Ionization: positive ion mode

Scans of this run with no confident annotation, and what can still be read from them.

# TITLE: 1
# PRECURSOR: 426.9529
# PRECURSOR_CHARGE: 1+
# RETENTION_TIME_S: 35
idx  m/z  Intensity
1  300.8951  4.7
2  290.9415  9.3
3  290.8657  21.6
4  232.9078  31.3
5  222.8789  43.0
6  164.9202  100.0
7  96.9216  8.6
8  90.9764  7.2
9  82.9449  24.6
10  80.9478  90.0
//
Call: Reads as inorganic or metal-containing ion. Estimated probability 0.80.

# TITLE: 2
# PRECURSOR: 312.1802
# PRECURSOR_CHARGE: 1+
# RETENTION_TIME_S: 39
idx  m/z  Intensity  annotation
1  312.1798  100.0  C16H26NO5+ (precursor)
2  294.2413  1.5
3  294.2058  8.3
4  294.1690  7.8  C16H24NO4+ (loss of H2O)
5  294.1351  2.6
6  294.0942  3.3
7  280.1909  2.5
8  280.1546  1.2  C15H22NO4+ (loss of CH4O)
9  276.1231  1.7
10  276.0866  1.4
11  266.1748  1.2  C15H24NO3+ (loss of CH2O2)
12  266.1379  3.0  C14H20NO4+ (loss of C2H6O)
13  252.1593  3.7  C14H22NO3+ (loss of C2H4O2)
14  252.1224  2.0  C13H18NO4+ (loss of C3H8O)
15  250.1804  1.7  C15H24NO2+ (loss of CH2O3)
16  248.1278  1.4  C14H18NO3+ (loss of C2H8O2)
17  248.0914  1.2
18  220.1333  1.5  C13H18NO2+ (loss of C3H8O3)
19  214.1432  1.8  C11H20NO3+ (loss of C5H6O2)
20  194.1534  1.3  C12H20NO+ (loss of C4H6O4)
21  180.0876  1.5
22  168.1383  1.7  C10H18NO+ (loss of C6H8O4)
23  138.1276  2.0  C9H16N+ (loss of C7H10O5)
24  119.0853  1.6  C9H11+ (loss of C7H15NO5)
25  108.0807  1.8  C7H10N+
26  95.0855  1.2  C7H11+
27  84.0807  2.0  C5H10N+
28  80.9480  1.9
//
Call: Ion formula C16H26NO5+; adduct and structure open. Estimated probability 0.92.

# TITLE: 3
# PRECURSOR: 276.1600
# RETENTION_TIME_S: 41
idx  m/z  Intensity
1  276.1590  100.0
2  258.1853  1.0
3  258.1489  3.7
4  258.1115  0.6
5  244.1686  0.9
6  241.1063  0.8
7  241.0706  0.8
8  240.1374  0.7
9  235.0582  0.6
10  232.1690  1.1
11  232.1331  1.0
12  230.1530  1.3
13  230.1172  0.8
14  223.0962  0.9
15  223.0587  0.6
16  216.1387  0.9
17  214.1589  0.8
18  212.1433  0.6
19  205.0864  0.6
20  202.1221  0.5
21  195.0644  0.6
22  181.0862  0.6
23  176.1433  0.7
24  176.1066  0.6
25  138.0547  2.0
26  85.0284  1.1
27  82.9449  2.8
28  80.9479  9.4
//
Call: Ion formula probably C16H22NO3+.

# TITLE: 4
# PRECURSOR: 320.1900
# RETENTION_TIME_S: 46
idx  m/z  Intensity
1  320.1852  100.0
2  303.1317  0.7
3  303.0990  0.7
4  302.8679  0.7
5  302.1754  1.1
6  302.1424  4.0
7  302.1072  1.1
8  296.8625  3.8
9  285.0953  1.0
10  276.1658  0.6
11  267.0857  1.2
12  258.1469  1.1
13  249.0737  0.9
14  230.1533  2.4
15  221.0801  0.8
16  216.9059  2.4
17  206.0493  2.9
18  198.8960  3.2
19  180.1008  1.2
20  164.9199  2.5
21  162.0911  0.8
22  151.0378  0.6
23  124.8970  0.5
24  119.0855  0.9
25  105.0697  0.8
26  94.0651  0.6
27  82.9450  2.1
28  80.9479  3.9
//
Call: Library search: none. No formula scored well. Fragments with one fitting formula: 119.0855 C9H11+, 105.0697 C8H9+, 94.0651 C6H8N+.

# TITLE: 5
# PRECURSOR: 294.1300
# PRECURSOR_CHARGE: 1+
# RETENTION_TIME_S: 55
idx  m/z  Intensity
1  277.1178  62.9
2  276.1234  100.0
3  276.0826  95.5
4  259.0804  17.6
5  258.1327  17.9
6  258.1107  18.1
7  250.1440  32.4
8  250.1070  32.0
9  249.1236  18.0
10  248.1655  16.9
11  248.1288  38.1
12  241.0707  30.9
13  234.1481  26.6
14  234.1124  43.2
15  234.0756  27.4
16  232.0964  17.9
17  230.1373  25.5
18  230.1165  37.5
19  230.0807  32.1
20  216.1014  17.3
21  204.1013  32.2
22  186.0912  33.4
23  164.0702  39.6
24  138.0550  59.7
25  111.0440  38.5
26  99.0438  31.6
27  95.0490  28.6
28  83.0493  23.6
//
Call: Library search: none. No formula scored well. Fragments with one fitting formula: 138.0550 C7H8NO2+, 111.0440 C6H7O2+, 99.0438 C5H7O2+, 95.0490 C6H7O+, 83.0493 C5H7O+.

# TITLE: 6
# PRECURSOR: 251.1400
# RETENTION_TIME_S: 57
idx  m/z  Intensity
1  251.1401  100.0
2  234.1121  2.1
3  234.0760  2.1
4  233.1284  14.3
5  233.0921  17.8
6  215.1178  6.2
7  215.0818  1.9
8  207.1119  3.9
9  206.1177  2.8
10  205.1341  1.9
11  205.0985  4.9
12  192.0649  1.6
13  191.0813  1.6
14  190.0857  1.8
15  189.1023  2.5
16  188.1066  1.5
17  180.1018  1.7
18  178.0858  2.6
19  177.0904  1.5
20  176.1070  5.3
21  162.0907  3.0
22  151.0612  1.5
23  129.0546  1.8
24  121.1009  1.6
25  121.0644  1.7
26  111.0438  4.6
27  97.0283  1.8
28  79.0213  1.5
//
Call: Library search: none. No formula scored well. Neutral losses: H2O to 233.1284, 2 H2O to 215.1178, C2H6O to 205.0985, C2H5NO2 to 176.1070. Fragments with one fitting formula: 129.0546 C6H9O3+, 121.0644 C8H9O+, 111.0438 C6H7O2+, 97.0283 C5H5O2+.

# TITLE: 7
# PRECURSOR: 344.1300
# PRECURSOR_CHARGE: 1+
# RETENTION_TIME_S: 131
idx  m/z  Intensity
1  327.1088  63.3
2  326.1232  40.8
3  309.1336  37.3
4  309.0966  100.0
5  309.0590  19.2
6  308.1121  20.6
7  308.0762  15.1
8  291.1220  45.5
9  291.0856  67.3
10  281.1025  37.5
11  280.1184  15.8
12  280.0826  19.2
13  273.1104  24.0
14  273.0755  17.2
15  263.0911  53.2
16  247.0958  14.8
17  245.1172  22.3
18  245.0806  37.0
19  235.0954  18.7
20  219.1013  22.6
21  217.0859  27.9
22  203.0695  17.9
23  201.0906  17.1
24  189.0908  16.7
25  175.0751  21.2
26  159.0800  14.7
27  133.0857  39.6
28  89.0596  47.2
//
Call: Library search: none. No formula scored well. Fragments with one fitting formula: 89.0596 C4H9O2+. Commonly read as 89.0596 (polyethylene glycol unit), though other structures fit.

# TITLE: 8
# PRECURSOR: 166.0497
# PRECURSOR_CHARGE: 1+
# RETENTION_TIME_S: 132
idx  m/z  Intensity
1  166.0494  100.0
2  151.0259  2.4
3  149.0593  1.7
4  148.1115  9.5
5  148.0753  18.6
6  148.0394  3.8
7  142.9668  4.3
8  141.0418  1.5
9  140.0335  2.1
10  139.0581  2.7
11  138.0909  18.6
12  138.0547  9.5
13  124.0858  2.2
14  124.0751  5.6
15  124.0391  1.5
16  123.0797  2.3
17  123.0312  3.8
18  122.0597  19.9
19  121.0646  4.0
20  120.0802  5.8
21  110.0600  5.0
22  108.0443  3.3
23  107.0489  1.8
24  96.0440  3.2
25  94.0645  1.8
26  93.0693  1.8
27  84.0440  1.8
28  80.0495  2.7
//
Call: Ion formula probably C8H8NO3+.

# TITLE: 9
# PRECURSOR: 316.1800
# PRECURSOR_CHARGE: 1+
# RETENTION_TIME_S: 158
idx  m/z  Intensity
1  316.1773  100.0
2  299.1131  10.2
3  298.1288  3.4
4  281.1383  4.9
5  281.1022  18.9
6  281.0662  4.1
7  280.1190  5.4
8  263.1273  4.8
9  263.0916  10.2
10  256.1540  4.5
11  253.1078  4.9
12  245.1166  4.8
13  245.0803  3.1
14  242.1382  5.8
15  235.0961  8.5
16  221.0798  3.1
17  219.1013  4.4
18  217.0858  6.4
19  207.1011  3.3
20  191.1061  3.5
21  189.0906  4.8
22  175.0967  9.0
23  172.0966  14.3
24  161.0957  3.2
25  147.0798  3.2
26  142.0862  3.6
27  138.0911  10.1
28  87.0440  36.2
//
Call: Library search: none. No formula scored well. Fragments with one fitting formula: 142.0862 C7H12NO2+, 138.0911 C8H12NO+, 87.0440 C4H7O2+.

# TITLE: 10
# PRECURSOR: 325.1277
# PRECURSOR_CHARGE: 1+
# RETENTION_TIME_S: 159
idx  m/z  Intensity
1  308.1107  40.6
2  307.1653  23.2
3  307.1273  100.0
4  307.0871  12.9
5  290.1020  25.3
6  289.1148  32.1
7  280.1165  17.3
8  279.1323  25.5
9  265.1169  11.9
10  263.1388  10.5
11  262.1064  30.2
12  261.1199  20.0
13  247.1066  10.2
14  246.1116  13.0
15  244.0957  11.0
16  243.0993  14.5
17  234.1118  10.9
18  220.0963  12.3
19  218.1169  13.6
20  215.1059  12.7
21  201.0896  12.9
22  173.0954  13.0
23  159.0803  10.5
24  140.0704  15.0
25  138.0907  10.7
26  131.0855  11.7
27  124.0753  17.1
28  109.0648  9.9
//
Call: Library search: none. No formula scored well. Fragments with one fitting formula: 140.0704 C7H10NO2+, 131.0855 C10H11+, 124.0753 C7H10NO+, 109.0648 C7H9O+.

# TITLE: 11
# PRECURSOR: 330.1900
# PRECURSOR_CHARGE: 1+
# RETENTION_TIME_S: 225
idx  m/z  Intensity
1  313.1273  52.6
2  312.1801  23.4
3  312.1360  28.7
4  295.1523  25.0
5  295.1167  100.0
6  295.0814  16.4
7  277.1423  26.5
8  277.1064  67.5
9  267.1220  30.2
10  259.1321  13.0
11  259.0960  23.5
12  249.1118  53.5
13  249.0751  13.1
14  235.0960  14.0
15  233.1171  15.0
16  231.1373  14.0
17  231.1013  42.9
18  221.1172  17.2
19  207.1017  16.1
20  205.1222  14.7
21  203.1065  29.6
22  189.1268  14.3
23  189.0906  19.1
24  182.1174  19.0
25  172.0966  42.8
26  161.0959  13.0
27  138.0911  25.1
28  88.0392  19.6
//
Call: Likely calcium adduct ion: CaC11H31N4O3Na+. Estimated probability 0.54.

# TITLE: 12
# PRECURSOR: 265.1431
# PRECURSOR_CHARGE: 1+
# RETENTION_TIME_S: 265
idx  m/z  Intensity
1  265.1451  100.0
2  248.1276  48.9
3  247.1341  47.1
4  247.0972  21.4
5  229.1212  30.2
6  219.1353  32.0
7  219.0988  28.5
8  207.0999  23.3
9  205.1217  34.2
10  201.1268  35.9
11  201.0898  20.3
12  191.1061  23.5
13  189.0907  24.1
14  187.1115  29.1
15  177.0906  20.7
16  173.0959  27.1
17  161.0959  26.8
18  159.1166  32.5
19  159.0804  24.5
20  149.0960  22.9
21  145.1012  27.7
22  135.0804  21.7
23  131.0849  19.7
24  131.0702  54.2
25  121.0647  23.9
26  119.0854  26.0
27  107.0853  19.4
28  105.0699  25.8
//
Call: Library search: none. No formula scored well. Neutral losses: 2 H2O to 229.1212, C2H4O2 to 205.1217, CH2O2 + H2O to 201.1268, C6H10O4 to 119.0854. Fragments with one fitting formula: 159.1166 C12H15+, 149.0960 C10H13O+, 135.0804 C9H11O+, 131.0849 C10H11+, 131.0702 C6H11O3+, 121.0647 C8H9O+, 119.0854 C9H11+, 107.0853 C8H11+, 105.0699 C8H9+.

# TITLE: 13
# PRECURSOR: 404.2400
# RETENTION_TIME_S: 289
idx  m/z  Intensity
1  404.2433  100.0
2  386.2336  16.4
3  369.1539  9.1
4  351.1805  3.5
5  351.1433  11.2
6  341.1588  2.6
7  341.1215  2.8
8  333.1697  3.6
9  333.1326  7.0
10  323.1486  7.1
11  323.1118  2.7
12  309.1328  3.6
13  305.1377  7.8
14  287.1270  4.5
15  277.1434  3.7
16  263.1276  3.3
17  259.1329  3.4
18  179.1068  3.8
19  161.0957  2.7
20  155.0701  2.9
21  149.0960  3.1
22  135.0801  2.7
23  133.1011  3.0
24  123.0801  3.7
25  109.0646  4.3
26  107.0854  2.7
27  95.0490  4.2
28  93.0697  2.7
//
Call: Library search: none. No formula scored well. Fragments with one fitting formula: 155.0701 C8H11O3+, 149.0960 C10H13O+, 135.0801 C9H11O+, 123.0801 C8H11O+, 109.0646 C7H9O+, 107.0854 C8H11+, 95.0490 C6H7O+, 93.0697 C7H9+.

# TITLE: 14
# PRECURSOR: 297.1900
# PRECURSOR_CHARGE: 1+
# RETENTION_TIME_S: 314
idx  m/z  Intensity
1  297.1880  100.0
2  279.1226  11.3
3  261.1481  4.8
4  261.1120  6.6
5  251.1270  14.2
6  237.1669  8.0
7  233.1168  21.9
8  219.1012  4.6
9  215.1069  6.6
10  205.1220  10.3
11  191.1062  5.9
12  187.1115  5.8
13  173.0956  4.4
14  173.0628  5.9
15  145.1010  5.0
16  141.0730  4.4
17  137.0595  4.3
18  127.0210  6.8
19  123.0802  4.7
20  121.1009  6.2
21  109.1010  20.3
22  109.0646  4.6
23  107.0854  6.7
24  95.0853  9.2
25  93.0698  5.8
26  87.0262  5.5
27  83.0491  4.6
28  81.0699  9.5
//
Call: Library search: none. No formula scored well. Fragments with one fitting formula: 123.0802 C8H11O+, 109.1010 C8H13+, 109.0646 C7H9O+, 107.0854 C8H11+, 95.0853 C7H11+, 93.0698 C7H9+, 83.0491 C5H7O+, 81.0699 C6H9+.

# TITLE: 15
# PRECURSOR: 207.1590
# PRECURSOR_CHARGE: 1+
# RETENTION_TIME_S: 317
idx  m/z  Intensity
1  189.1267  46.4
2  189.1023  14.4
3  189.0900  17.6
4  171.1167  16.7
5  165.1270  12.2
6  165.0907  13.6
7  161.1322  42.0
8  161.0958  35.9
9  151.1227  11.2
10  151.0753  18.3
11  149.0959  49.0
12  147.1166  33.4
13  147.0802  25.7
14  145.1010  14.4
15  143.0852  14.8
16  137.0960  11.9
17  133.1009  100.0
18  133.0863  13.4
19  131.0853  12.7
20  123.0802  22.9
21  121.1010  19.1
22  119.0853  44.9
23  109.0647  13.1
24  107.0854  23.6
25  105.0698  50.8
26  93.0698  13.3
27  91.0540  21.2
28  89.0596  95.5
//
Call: Ion formula C10H23O4+; adduct and structure open.

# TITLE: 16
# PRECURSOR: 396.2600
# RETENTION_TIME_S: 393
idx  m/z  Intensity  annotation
1  379.1740  22.4
2  361.2016  7.3
3  361.1638  31.1
4  343.1909  7.3
5  343.1534  16.4
6  333.1689  12.4
7  325.1426  4.6
8  319.1526  4.5
9  317.1749  4.3
10  315.1581  16.7
11  301.1430  6.3
12  299.1642  4.6
13  297.1478  8.0
14  287.1635  5.3
15  269.1533  7.8
16  189.1118  4.5  C9H17O4+
17  131.0700  100.0  C6H11O3+
18  115.0752  14.3  C6H11O2+
19  107.0853  4.3  C8H11+
20  103.0752  11.5  C5H11O2+
21  97.0647  4.3  C6H9O+
//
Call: Ion formula probably C18H38NO8+. Estimated probability 0.53.

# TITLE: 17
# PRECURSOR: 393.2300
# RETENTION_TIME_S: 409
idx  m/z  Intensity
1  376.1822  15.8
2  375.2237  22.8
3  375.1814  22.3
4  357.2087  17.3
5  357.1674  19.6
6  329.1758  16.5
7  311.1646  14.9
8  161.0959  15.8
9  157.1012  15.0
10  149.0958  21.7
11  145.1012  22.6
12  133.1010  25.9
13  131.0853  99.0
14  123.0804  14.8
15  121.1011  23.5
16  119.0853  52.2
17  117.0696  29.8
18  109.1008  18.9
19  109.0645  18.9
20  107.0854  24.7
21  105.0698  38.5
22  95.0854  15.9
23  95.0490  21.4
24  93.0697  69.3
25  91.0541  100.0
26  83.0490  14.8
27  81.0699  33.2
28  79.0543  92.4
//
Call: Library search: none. Ranked ion formulas (unconfirmed): C22H34ClN2O2+, score 0.12. Neutral losses: 2 H2O to 357.2087. Fragments with one fitting formula: 157.1012 C12H13+, 149.0958 C10H13O+, 131.0853 C10H11+, 123.0804 C8H11O+, 119.0853 C9H11+, 117.0696 C9H9+, 109.1008 C8H13+, 109.0645 C7H9O+, 107.0854 C8H11+, 105.0698 C8H9+, 95.0854 C7H11+, 95.0490 C6H7O+, 93.0697 C7H9+, 91.0541 C7H7+, 83.0490 C5H7O+, 81.0699 C6H9+, 79.0543 C6H7+. Commonly read as 91.0541 (benzyl or tropylium), though other structures fit.

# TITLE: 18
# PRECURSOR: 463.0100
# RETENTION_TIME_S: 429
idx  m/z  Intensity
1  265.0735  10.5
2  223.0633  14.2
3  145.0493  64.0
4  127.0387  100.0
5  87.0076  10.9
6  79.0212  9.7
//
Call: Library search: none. No formula scored well. Fragments with one fitting formula: 145.0493 C6H9O4+, 127.0387 C6H7O3+, 87.0076 C3H3O3+.

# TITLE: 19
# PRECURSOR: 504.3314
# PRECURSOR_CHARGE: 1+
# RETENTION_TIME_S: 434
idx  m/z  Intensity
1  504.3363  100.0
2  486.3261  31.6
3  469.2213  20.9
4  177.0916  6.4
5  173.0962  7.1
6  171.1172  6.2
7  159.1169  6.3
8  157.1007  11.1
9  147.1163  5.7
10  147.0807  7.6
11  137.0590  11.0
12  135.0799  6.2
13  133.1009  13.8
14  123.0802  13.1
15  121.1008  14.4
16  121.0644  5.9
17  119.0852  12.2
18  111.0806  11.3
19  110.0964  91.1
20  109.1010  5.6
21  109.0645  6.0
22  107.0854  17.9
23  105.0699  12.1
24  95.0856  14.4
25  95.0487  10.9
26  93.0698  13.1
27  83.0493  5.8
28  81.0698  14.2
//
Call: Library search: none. No formula scored well. Fragments with one fitting formula: 171.1172 C13H15+, 159.1169 C12H15+, 157.1007 C12H13+, 147.1163 C11H15+, 135.0799 C9H11O+, 123.0802 C8H11O+, 121.0644 C8H9O+, 119.0852 C9H11+, 111.0806 C7H11O+, 110.0964 C7H12N+, 109.1010 C8H13+, 109.0645 C7H9O+, 107.0854 C8H11+, 105.0699 C8H9+, 95.0856 C7H11+, 95.0487 C6H7O+, 93.0698 C7H9+, 83.0493 C5H7O+, 81.0698 C6H9+.
